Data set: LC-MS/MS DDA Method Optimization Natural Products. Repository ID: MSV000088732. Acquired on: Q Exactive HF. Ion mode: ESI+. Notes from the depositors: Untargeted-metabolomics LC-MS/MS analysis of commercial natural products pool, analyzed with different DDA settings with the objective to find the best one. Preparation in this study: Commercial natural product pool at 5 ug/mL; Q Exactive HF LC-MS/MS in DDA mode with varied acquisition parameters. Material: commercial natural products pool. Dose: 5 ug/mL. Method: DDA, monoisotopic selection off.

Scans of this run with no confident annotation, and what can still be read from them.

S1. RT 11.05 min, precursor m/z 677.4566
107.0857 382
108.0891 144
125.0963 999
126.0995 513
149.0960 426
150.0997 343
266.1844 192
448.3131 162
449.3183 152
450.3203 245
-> Low-mass fragments fit 149.0960 C10H13O+, 125.0963 C8H13O+, 107.0857 C8H11+.

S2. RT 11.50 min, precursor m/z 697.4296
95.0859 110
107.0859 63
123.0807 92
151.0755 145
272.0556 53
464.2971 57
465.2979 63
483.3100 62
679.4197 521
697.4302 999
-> Losses from the precursor: H2O to 679.4197. Low-mass fragments fit 151.0755 C9H11O2+, 123.0807 C8H11O+, 107.0859 C8H11+, 95.0859 C7H11+.

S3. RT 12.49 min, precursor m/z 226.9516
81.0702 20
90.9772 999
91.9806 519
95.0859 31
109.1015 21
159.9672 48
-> Reads as inorganic or metal-containing ion. Estimated probability 0.65.
